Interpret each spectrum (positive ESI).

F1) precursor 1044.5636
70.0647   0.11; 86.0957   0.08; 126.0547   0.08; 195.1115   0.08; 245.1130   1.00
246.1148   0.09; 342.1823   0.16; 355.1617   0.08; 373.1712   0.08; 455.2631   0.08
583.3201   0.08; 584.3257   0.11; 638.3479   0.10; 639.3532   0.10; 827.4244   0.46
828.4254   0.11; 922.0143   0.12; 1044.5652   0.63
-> By mass alone: 126.0547 C6H8NO2+, 70.0647 C4H8N+. Observed at 11.1 min.

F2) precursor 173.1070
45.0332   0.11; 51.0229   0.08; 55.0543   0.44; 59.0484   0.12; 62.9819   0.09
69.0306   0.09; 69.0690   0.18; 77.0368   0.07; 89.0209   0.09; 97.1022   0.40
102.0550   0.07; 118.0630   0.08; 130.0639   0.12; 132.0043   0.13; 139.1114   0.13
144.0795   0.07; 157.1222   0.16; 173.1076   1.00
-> Ion formula probably C11H13N2+. Observed at 11.1 min.

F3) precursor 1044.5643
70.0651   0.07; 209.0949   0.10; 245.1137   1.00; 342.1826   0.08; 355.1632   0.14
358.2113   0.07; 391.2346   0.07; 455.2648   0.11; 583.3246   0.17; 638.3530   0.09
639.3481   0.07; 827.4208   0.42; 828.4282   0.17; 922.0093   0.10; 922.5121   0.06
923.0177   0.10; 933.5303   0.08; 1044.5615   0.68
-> By mass alone: 70.0651 C4H8N+. Observed at 11.1 min.

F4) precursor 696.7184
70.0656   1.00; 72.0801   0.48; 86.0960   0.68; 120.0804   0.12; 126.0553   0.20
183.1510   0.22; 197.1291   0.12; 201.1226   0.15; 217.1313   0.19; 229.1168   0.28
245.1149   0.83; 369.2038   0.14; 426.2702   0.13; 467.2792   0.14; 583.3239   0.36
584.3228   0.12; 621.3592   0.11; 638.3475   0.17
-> By mass alone: 126.0553 C6H8NO2+, 120.0804 C8H10N+, 86.0960 C5H12N+, 70.0656 C4H8N+. Observed at 11.1 min.

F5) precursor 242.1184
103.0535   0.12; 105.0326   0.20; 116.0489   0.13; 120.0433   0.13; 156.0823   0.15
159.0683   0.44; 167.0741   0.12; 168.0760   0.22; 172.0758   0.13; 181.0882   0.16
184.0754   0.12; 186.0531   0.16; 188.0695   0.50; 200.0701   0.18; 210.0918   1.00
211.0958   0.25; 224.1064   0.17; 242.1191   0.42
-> Ion formula probably C15H16NO2+. Confidence 0.58. Observed at 11.1 min.
Peak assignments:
  m/z 103.0535 C8H7+ (loss of C7H9NO2)
  m/z 105.0326 C7H5O+ (loss of C8H11NO)
  m/z 116.0489 C8H6N+ (loss of C7H10O2)
  m/z 159.0683 C10H9NO+•
  m/z 172.0758 C11H10NO+ (loss of C4H6O)
  m/z 181.0882 C13H11N+•
  m/z 184.0754 C12H10NO+ (loss of C3H6O)
  m/z 200.0701 C12H10NO2+ (loss of C3H6)
  m/z 210.0918 C14H12NO+ (loss of CH4O)
  m/z 224.1064 C15H14NO+ (loss of H2O)
  m/z 242.1191 C15H16NO2+ (precursor)

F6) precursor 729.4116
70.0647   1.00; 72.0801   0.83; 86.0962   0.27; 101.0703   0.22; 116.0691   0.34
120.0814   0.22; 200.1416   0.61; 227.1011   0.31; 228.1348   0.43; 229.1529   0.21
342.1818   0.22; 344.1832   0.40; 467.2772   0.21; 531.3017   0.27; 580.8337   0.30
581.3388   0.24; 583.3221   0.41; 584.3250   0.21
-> By mass alone: 120.0814 C8H10N+, 86.0962 C5H12N+, 70.0647 C4H8N+. Observed at 11.1 min.

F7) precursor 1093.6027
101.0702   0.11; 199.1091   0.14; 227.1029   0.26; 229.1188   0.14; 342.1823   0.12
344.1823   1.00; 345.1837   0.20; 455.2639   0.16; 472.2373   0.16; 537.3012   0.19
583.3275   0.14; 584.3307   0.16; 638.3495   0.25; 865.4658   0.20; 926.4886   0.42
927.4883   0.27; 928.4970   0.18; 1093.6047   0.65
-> No confident match or formula. Observed at 11.1 min.

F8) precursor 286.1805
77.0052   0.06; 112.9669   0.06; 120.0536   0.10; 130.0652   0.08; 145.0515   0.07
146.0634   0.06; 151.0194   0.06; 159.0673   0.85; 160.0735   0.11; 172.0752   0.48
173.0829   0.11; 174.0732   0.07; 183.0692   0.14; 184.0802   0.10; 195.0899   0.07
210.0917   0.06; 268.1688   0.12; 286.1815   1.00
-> Likely formula C18H23NO2 ([M+H]+, ion C18H24NO2+). A better scan would help confirm this. Confidence 0.86. Observed at 11.1 min.
Ranked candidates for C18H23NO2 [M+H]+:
  CC(=O)CCCCCCCc1cc(=O)c2ccccc2[nH]1 0.14
  CCCCCCC(=O)CCc1cc(=O)c2ccccc2[nH]1 (in silico) 0.03
  not listed 0.83
Peak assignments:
  m/z 130.0652 C9H8N+ (loss of C9H16O2)
  m/z 159.0673 C10H9NO+•
  m/z 172.0752 C11H10NO+ (loss of C7H14O)
  m/z 173.0829 C11H11NO+•
  m/z 268.1688 C18H22NO+ (loss of H2O)
  m/z 286.1815 C18H24NO2+ (precursor)

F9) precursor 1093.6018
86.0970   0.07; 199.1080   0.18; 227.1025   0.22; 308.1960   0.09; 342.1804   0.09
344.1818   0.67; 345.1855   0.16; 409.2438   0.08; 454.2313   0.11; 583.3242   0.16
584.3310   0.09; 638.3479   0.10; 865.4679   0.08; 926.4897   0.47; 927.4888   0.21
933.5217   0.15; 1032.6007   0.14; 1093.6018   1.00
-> By mass alone: 86.0970 C5H12N+. Observed at 11.1 min.

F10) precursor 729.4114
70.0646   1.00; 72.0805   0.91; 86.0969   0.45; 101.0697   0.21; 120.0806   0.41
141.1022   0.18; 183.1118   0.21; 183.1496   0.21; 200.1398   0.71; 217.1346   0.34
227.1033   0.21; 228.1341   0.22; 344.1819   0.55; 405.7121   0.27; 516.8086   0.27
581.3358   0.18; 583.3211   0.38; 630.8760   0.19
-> By mass alone: 141.1022 C7H13N2O+, 120.0806 C8H10N+, 86.0969 C5H12N+, 72.0805 C4H10N+, 70.0646 C4H8N+. Observed at 11.1 min.

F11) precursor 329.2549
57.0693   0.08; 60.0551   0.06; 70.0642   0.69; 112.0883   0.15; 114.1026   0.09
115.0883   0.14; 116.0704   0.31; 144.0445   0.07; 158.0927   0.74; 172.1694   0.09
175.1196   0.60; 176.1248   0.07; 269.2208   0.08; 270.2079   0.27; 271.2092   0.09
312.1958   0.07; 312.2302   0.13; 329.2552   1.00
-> [M+H]+ of C16H32N4O3; a weak lead is C10:0 N-Acyl Arginine, CCCCCCCCCC(=O)NC(CCCNC(=N)N)C(=O)O or something close to it. This structure is predicted, not taken from a compound database. Class: Carboxylic acids and derivatives. Confidence 0.78. Observed at 11.1 min.
Ranked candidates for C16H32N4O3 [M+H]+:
  C10:0 N-Acyl Arginine, CCCCCCCCCC(=O)NC(CCCNC(=N)N)C(=O)O (in silico) 0.78
  not listed 0.22
Peak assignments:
  m/z 57.0693 C4H9+
  m/z 70.0642 C4H8N+
  m/z 114.1026 C5H12N3+
  m/z 116.0704 C5H10NO2+
  m/z 144.0445 C9H6NO+ (loss of C7H27N3O2)
  m/z 158.0927 C6H12N3O2+ (loss of C10H21NO)
  m/z 172.1694 C10H22NO+ (loss of C6H11N3O2)
  m/z 175.1196 C6H15N4O2+ (loss of C10H18O)
  m/z 329.2552 C16H33N4O3+ (precursor)

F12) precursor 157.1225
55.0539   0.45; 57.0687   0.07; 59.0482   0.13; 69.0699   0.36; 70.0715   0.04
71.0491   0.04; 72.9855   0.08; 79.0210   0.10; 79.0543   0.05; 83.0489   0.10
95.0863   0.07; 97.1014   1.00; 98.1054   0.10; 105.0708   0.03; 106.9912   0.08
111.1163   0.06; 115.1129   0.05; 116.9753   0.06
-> Likely formula C9H16O2 ([M+H]+, ion C9H17O2+). Class: Lactones. Confidence 0.90. Observed at 11.1 min.
Peak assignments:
  m/z 55.0539 C4H7+ (loss of C5H10O2)
  m/z 59.0482 C3H7O+ (loss of C6H10O)
  m/z 69.0699 C5H9+ (loss of C4H8O2)
  m/z 79.0543 C6H7+ (loss of C3H10O2)
  m/z 83.0489 C5H7O+ (loss of C4H10O)
  m/z 95.0863 C7H11+ (loss of C2H6O2)
  m/z 97.1014 C7H13+ (loss of C2H4O2)
  m/z 111.1163 C8H15+ (loss of CH2O2)

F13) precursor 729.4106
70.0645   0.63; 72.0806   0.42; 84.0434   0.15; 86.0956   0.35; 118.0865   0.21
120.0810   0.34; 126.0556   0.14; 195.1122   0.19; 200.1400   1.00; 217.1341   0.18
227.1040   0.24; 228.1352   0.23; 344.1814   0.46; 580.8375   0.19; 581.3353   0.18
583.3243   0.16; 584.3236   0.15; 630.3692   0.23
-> By mass alone: 126.0556 C6H8NO2+, 120.0810 C8H10N+, 118.0865 C5H12NO2+, 72.0806 C4H10N+. Observed at 11.1 min.

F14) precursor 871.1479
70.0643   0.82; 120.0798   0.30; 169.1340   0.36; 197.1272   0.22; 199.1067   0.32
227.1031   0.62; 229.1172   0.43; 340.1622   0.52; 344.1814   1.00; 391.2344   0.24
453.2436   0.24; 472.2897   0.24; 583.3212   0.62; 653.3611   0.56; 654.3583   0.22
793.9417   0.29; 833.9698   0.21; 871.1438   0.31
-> By mass alone: 169.1340 C9H17N2O+. Observed at 11.2 min.

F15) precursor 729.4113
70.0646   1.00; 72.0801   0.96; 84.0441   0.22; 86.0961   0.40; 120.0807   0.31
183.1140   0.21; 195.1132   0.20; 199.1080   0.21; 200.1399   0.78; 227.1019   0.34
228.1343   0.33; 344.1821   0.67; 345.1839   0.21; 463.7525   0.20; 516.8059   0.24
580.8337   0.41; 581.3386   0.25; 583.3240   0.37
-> By mass alone: 120.0807 C8H10N+, 86.0961 C5H12N+, 84.0441 C4H6NO+, 70.0646 C4H8N+. Observed at 11.2 min.

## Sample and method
Species: Pseudomonas aeruginosa
MS platform: timsTOF Pro
Sample metadata: time: grown to OD600 about 2; extract: methanol; method: reversed-phase C18 LC-MS, ESI positive, timsTOF Pro; material: bacterial cell pellet; medium: LB medium; strain: isolate F2030
Study: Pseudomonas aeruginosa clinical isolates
